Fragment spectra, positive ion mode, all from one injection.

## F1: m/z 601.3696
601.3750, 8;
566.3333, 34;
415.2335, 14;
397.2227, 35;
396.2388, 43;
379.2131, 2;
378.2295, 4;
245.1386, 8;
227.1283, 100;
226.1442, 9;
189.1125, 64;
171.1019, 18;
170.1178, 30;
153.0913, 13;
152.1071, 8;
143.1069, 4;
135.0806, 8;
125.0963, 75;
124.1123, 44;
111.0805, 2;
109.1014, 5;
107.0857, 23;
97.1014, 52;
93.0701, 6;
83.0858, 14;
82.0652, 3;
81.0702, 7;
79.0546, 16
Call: Neutral losses: H2O + NH3 to 566.3333. Best ion formula, uncertain: C30H53N2O10+. Estimated probability 0.56. RT = 5.5 min

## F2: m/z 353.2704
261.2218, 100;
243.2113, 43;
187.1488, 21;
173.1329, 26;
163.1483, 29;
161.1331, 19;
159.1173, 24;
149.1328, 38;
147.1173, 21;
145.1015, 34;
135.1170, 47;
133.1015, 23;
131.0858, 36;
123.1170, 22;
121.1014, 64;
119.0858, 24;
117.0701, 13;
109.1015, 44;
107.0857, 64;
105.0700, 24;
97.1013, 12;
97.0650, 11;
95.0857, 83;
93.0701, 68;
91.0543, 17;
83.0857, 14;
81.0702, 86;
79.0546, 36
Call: Tentatively the lipid MG 18:3 (C21H36O4, [M+H]+). Estimated probability 0.57. RT = 5.5 min

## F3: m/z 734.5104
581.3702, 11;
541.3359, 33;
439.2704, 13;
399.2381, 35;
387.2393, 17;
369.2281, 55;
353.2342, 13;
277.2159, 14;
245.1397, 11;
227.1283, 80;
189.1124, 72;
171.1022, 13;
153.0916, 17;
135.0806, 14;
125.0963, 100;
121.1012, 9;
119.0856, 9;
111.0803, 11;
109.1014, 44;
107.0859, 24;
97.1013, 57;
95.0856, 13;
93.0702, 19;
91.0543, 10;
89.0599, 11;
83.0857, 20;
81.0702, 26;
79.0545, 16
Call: Low-mass fragments fit 109.1014 C8H13+, 97.1013 C7H13+, 81.0702 C6H9+. RT = 5.5 min

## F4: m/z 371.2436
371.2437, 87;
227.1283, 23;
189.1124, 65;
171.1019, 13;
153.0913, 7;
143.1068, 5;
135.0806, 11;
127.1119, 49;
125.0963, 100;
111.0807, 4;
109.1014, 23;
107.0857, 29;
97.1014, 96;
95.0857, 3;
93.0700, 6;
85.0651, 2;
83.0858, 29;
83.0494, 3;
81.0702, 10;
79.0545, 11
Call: C20H35O6+; most likely C20H34O6 as [M+H]+. No structure assigned. Estimated probability 0.81. RT = 5.5 min

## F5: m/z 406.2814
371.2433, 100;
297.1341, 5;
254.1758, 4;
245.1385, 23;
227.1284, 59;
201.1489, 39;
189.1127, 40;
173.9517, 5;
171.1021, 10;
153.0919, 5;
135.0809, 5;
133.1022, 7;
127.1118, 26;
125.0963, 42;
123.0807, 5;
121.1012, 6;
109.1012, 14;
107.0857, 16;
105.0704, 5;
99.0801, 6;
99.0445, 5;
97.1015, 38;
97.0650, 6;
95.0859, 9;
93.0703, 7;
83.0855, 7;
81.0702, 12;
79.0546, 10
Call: Neutral losses: H2O + NH3 to 371.2433. Best ion formula, uncertain: C20H40NO7+. RT = 5.5 min

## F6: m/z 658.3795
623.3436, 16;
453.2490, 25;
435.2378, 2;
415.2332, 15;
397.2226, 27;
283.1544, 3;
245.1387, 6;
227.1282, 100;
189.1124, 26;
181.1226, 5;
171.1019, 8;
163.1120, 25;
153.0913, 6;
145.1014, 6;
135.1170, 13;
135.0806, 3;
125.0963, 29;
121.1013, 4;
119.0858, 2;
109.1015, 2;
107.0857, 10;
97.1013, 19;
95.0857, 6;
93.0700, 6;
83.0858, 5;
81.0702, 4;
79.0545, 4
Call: Neutral losses: H2O + NH3 to 623.3436. C33H56NO12+; most likely C33H52O12 as [M+NH4]+. No structure assigned. A better scan would help confirm this. Estimated probability 0.72. RT = 5.6 min

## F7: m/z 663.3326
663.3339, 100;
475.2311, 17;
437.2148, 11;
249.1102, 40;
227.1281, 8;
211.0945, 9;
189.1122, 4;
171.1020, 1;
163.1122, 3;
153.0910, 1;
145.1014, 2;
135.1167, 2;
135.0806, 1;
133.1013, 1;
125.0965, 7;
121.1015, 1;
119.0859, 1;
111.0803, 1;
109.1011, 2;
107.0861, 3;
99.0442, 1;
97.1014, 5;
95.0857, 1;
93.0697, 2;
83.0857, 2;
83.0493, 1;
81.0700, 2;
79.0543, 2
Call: Best ion formula, uncertain: C33H52NaO12+. This ion alone may not settle the call. Estimated probability 0.61. RT = 5.6 min

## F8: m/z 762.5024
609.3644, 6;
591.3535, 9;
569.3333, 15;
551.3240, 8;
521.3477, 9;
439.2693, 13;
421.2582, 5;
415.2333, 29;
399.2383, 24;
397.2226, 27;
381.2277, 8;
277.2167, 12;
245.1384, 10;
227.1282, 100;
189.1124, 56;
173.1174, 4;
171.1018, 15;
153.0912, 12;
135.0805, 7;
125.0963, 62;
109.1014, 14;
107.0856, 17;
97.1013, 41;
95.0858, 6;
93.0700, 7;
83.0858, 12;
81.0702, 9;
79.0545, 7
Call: C39H72NO13+; most likely C39H68O13 as [M+NH4]+. No structure assigned. Estimated probability 0.75. RT = 5.6 min

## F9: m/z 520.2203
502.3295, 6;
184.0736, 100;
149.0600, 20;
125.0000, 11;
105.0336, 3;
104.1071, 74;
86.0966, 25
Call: Low-mass fragments fit 104.1071 C5H14NO+, 86.0966 C5H12N+. RT = 5.6 min

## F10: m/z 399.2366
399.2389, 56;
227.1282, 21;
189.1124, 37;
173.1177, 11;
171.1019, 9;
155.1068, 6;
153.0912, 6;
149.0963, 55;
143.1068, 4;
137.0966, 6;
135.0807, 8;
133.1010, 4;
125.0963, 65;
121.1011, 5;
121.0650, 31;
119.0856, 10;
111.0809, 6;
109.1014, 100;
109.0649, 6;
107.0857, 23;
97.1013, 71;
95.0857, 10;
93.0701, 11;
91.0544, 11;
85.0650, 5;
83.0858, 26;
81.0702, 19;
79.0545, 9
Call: Best ion formula, uncertain: C21H35O7+. May be an in-source fragment. Estimated probability 0.74. RT = 5.6 min

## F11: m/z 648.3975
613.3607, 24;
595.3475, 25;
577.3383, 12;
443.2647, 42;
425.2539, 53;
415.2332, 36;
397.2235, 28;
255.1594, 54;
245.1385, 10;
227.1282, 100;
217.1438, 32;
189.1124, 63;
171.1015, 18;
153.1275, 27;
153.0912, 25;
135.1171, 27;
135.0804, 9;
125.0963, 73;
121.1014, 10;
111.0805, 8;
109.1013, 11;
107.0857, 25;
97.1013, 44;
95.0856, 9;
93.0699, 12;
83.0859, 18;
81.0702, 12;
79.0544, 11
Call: Neutral losses: H2O + NH3 to 613.3607. Best ion formula, uncertain: C32H58NO12+. RT = 5.6 min

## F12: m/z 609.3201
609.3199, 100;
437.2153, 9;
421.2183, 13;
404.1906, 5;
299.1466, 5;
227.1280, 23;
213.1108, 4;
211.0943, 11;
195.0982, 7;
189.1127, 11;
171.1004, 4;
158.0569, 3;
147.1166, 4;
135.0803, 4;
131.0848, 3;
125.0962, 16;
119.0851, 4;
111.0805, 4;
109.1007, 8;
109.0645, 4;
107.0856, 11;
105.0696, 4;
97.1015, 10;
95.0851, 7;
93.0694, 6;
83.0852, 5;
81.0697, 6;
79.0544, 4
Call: Low-mass fragments fit 109.1007 C8H13+, 107.0856 C8H11+, 97.1015 C7H13+. RT = 5.6 min

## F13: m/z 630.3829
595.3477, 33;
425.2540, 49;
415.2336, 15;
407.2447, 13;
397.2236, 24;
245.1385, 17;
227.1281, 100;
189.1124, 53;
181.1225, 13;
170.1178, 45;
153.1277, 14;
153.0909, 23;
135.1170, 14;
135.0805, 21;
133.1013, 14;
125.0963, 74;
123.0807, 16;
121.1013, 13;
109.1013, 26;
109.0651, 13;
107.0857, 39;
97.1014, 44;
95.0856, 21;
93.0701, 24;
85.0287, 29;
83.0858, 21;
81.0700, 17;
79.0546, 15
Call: Neutral losses: H2O + NH3 to 595.3477. Best ion formula, uncertain: C32H56NO11+. A better scan would help confirm this. Estimated probability 0.78. RT = 5.7 min

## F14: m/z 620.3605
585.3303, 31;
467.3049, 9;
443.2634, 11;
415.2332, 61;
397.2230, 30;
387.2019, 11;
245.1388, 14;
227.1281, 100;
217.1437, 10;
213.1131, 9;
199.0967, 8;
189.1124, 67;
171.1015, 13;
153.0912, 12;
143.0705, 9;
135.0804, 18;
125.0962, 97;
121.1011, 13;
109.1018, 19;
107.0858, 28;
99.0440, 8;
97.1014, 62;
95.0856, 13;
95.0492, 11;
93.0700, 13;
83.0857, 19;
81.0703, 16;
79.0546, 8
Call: Best ion formula, uncertain: C30H54NO12+. RT = 5.7 min

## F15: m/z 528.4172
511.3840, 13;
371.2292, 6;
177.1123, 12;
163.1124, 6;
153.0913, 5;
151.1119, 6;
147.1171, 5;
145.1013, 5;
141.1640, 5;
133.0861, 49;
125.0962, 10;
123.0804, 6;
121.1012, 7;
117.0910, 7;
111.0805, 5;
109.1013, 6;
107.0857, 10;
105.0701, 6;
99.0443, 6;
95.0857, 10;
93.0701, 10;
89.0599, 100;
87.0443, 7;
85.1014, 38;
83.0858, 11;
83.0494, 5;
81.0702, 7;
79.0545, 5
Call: Low-mass fragments fit 133.0861 C6H13O3+, 89.0599 C4H9O2+, 85.1014 C6H13+. RT = 5.7 min

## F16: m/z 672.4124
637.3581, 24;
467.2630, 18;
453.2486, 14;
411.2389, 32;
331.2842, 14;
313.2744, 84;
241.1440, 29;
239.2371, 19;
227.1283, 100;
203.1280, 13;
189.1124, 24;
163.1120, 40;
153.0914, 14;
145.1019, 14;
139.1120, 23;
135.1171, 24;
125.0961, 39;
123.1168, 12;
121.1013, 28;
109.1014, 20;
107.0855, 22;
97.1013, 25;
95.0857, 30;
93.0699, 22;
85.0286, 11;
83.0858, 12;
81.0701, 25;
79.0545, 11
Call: Low-mass fragments fit 163.1120 C11H15O+, 97.1013 C7H13+, 95.0857 C7H11+. Ranked ion formulas (unconfirmed): C38H58NO9+, score 0.57. RT = 5.7 min

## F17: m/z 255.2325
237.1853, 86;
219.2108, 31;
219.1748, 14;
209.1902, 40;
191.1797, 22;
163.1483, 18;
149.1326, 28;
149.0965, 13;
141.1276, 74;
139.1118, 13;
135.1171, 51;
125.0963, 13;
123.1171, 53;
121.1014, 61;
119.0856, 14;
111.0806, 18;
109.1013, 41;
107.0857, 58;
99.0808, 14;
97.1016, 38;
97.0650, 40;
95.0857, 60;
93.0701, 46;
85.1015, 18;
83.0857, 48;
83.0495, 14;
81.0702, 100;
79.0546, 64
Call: Neutral losses: 2 H2O to 219.2108, C2H6O to 209.1902. C16H31O2+; most likely C16H30O2 as [M+H]+. No structure assigned. Estimated probability 0.85. RT = 5.7 min

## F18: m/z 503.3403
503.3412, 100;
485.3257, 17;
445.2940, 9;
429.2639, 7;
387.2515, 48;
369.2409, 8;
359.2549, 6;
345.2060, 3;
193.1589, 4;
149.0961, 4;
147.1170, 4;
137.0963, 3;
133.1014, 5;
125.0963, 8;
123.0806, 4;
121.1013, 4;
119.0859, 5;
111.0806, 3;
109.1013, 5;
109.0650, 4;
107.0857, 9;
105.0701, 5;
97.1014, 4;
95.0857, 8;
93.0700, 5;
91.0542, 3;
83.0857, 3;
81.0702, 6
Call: Low-mass fragments fit 107.0857 C8H11+, 95.0857 C7H11+, 81.0702 C6H9+. RT = 5.8 min

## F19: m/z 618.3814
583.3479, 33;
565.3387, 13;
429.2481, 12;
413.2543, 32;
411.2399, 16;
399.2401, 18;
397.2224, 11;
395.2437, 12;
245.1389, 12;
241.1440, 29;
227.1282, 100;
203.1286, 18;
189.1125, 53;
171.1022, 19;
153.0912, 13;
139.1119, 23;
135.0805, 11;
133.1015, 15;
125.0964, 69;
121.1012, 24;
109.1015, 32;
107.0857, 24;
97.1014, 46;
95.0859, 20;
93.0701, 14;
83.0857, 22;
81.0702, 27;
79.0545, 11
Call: Best ion formula, uncertain: C31H56NO11+. RT = 5.8 min

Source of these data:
Species named by the depositors: Homo sapiens
Acquired on: Q Exactive
Run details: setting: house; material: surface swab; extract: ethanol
Study: Homechem LCMS data
MassIVE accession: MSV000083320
